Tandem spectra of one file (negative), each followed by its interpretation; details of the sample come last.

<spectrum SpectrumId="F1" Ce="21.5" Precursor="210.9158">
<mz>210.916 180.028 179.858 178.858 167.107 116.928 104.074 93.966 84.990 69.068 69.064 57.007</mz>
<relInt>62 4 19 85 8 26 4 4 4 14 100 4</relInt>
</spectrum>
Reads as inorganic or metal-containing ion. This scan alone may not settle the call. Eluted at 1145 s.

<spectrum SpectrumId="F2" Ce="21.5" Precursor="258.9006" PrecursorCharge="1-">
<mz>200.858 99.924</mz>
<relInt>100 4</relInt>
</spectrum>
Reads as inorganic or metal-containing ion. This scan alone may not settle the call. Eluted at 1146 s.

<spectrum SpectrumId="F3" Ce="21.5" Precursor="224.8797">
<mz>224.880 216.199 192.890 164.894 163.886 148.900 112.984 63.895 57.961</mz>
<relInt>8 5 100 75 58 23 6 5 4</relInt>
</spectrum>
Reads as inorganic or metal-containing ion. Eluted at 1146 s.

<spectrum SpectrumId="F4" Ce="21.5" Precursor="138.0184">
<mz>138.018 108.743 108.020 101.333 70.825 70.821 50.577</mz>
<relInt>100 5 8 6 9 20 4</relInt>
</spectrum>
Reads as inorganic or metal-containing ion. This scan alone may not settle the call. Eluted at 1146 s.

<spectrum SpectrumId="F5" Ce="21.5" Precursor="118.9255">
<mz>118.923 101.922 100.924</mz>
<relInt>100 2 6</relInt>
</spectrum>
Reads as inorganic or metal-containing ion. This scan alone may not settle the call. The spectrum may be mixed. Eluted at 1146 s.

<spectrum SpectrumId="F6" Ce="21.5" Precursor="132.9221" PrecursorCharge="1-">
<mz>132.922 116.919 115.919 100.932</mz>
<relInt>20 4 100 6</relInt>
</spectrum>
Reads as inorganic or metal-containing ion. This scan alone may not settle the call. Eluted at 1146 s.

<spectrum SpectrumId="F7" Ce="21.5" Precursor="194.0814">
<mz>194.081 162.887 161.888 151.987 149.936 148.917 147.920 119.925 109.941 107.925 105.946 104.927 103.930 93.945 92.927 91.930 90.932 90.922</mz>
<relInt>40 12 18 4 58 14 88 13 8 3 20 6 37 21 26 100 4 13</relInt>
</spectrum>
Reads as inorganic or metal-containing ion. The spectrum may be mixed. Eluted at 1147 s.

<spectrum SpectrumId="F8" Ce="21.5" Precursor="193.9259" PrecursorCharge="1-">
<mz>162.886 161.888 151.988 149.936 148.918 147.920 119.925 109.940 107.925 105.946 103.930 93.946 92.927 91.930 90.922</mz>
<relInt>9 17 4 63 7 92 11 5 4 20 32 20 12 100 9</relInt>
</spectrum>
Reads as inorganic or metal-containing ion. Eluted at 1147 s.

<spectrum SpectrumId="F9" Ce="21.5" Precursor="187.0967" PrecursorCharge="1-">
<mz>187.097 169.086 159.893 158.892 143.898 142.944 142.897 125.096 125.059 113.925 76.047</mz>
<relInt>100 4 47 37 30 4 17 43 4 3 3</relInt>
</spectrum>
Reads as inorganic or metal-containing ion. This scan alone may not settle the call. Eluted at 1148 s.

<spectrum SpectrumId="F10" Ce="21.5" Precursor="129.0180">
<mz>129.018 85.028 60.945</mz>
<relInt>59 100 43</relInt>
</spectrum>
Reads as inorganic or metal-containing ion. This scan alone may not settle the call. The spectrum may be mixed. Eluted at 1148 s.

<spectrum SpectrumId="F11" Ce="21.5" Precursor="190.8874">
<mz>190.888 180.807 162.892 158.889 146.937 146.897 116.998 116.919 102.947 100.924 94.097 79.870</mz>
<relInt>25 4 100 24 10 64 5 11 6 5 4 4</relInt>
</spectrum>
Reads as inorganic or metal-containing ion. Eluted at 1149 s.

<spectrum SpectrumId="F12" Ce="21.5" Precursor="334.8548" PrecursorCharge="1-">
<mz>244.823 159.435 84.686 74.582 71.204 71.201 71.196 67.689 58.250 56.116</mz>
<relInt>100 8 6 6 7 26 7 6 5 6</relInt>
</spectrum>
Reads as inorganic or metal-containing ion. This scan alone may not settle the call. Eluted at 1150 s.

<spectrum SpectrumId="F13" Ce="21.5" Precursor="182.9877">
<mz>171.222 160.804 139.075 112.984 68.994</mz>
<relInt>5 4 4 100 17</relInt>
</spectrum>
Reads as inorganic or metal-containing ion. This scan alone may not settle the call. Eluted at 1152 s.

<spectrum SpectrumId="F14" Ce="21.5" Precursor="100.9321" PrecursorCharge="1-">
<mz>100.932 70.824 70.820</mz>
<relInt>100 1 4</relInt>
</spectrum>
Reads as inorganic or metal-containing ion. This scan alone may not settle the call. Eluted at 1152 s.

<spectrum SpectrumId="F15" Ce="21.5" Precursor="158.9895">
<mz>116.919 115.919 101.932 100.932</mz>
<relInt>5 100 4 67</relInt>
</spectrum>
Reads as inorganic or metal-containing ion. The spectrum may be mixed. Eluted at 1154 s.

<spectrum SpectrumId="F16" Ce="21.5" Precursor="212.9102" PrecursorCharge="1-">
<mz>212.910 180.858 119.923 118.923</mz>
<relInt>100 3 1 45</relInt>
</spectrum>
Reads as inorganic or metal-containing ion. Eluted at 1154 s.

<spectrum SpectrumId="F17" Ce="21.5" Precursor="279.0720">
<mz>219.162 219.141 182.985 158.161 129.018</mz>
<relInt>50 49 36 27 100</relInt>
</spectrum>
Composition C10H15O9-; not identified further. This scan alone may not settle the call. Eluted at 1154 s.

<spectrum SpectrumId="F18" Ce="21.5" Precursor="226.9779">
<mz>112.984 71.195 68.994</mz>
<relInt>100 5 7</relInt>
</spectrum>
Reads as inorganic or metal-containing ion. This scan alone may not settle the call. Eluted at 1155 s.

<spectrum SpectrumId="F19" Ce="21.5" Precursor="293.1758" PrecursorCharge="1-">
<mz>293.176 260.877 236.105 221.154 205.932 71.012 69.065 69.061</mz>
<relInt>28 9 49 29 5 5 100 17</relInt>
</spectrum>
Composition C17H25O4-; not identified further. This scan alone may not settle the call. Eluted at 1156 s.

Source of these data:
Organism: Solanum lycopersicum
MS platform: Thermo Q Exactive Plus Orbitrap
Preparation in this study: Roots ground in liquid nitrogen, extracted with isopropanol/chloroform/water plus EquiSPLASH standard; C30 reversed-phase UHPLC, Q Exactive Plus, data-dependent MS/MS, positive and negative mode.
Treatment: hypoxia (48 h waterlogging)
Material: roots
Extract: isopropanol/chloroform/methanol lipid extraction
Strain: Moneymaker
Method: C30 reversed phase, negative mode
Project: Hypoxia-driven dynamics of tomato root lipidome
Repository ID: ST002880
